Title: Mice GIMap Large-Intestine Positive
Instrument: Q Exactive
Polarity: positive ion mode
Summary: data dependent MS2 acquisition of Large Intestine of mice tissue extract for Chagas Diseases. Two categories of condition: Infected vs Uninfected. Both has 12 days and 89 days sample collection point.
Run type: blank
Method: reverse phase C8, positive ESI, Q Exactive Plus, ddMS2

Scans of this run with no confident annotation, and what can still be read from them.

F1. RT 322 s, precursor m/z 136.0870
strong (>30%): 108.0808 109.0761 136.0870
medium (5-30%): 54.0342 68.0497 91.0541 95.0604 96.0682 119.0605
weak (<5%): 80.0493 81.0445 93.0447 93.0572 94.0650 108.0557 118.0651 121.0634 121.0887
The ion is C7H10N3+. Estimated probability 1.00.
Assigned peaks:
  m/z 136.0870 C7H10N3+ (precursor)
  m/z 119.0605 C7H7N2+ loss of NH3
  m/z 109.0761 C6H9N2+ loss of HCN
  m/z 108.0557 C5H6N3+ loss of C2H4
  m/z 95.0604 C5H7N2+ loss of C2H3N
  m/z 94.0650 C6H8N+ loss of CH2N2
  m/z 93.0572 C6H7N+•
  m/z 93.0447 C5H5N2+ loss of C2H5N
  m/z 81.0445 C4H5N2+ loss of C3H5N
  m/z 80.0493 C5H6N+ loss of C2H4N2
  m/z 68.0497 C4H6N+ loss of C3H4N2
  m/z 54.0342 C3H4N+ loss of C4H6N2

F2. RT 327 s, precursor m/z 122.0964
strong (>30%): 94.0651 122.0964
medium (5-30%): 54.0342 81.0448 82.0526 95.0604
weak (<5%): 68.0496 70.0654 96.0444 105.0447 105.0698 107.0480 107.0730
C8H12N+; most likely C8H11N as [M+H]+. No structure assigned.

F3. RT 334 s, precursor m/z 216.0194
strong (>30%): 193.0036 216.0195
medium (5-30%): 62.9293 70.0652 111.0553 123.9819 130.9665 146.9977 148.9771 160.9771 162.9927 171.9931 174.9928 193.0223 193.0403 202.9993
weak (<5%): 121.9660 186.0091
Formula: undetermined. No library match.

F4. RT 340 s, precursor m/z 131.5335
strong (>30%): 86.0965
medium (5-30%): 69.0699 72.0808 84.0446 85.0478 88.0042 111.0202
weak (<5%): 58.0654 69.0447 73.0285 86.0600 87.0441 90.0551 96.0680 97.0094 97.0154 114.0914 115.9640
Formula: undetermined. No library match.

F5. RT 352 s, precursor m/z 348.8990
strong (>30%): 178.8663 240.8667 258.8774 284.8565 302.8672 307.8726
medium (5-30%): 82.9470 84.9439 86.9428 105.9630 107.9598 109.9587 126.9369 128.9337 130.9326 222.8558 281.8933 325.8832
Reads as inorganic or metal-containing ion. Estimated probability 0.80.

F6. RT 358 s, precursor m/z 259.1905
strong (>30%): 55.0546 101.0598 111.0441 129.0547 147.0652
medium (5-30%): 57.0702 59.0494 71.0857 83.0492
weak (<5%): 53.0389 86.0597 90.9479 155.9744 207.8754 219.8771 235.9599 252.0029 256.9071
[M+H]+ of C14H26O4; probably Mono(2-ethylhexyl) adipate, CCCCC(CC)COC(=O)CCCCC(=O)O or a near isomer. Likely class: Fatty Acyls. Estimated probability 0.83.
Chance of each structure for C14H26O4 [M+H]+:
  20% Mono(2-ethylhexyl) adipate, CCCCC(CC)COC(=O)CCCCC(=O)O
  4% Diisobutyl adipate, CC(C)COC(=O)CCCCC(=O)OCC(C)C
  76% something else
Assigned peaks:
  m/z 147.0652 C6H11O4+ loss of C8H16
  m/z 129.0547 C6H9O3+ loss of C8H18O
  m/z 111.0441 C6H7O2+ loss of C8H20O2
  m/z 101.0598 C5H9O2+ loss of C9H18O2
  m/z 83.0492 C5H7O+ loss of C9H20O3
  m/z 71.0857 C5H11+ loss of C9H16O4
  m/z 59.0494 C3H7O+
  m/z 57.0702 C4H9+
  m/z 55.0546 C4H7+

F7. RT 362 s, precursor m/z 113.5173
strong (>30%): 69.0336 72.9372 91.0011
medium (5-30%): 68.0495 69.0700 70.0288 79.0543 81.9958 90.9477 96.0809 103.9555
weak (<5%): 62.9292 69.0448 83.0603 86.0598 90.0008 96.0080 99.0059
Formula: undetermined. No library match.

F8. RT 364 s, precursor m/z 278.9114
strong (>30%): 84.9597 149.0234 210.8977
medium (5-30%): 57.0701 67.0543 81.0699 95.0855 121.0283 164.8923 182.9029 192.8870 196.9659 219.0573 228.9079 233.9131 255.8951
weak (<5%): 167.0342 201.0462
Low-mass fragments fit 67.0543 C5H7+, 57.0701 C4H9+. Formula: undetermined. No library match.

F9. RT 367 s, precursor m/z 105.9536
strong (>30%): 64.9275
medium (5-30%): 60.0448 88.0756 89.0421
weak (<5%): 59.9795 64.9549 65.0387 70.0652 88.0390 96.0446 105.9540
Formula: undetermined. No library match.

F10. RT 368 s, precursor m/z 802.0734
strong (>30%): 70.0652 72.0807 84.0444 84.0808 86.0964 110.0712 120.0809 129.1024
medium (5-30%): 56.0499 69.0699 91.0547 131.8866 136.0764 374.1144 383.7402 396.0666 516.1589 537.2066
Low-mass fragments fit 129.1024 C6H13N2O+, 120.0809 C8H10N+, 110.0712 C5H8N3+, 91.0547 C7H7+, 86.0964 C5H12N+, 84.0808 C5H10N+, 84.0444 C4H6NO+, 72.0807 C4H10N+, 70.0652 C4H8N+, 69.0699 C5H9+, 56.0499 C3H6N+. Often a marker: 120.0809 (phenylalanine immonium), 110.0712 (histidine immonium), 86.0964 (leucine or isoleucine immonium); isomers are possible. Formula: undetermined. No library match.

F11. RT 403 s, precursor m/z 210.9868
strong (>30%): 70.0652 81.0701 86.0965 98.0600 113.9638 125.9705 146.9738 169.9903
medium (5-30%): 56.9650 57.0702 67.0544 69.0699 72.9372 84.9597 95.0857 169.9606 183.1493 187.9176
Formula: undetermined. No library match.

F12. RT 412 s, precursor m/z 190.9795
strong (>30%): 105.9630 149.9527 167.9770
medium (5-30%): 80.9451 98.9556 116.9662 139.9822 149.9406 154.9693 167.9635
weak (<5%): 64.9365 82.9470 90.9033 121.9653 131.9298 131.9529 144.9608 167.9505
Reads as inorganic or metal-containing ion. Estimated probability 0.80.

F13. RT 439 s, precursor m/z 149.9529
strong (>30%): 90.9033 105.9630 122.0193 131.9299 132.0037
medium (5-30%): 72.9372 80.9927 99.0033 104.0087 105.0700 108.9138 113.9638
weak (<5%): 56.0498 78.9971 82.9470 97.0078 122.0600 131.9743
Mass differences fit CO2 to 105.9630. Formula: undetermined. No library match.

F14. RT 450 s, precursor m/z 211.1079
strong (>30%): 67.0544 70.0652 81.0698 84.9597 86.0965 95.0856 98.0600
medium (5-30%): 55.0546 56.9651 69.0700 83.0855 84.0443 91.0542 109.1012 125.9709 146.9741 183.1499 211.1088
Tentatively Aprobarbital, C=CCC1(C(C)C)C(=O)NC(=O)NC1=O (C10H14N2O3, [M+H]+). Estimated probability 0.58.
Chance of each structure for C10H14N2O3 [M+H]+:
  58% Aprobarbital, C=CCC1(C(C)C)C(=O)NC(=O)NC1=O
  3% 5-[(E)-prop-1-enyl]-5-propyl-1,3-diazinane-2,4,6-trione, CC=CC1(CCC)C(=O)NC(=O)NC1=O
  39% something else
Assigned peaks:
  m/z 211.1088 C10H15N2O3+ (precursor)
  m/z 109.1012 C8H13+ loss of C2H2N2O3
  m/z 98.0600 C5H8NO+ loss of C5H7NO2
  m/z 95.0856 C7H11+ loss of C3H4N2O3
  m/z 91.0542 C7H7+ loss of C3H8N2O3
  m/z 86.0965 C5H12N+ loss of C5H3NO3
  m/z 84.0443 C4H6NO+ loss of C6H9NO2
  m/z 83.0855 C6H11+ loss of C4H4N2O3
  m/z 81.0698 C6H9+ loss of C4H6N2O3
  m/z 70.0652 C4H8N+ loss of C6H7NO3
  m/z 69.0700 C5H9+ loss of C5H6N2O3
  m/z 67.0544 C5H7+ loss of C5H8N2O3
  m/z 55.0546 C4H7+ loss of C6H8N2O3
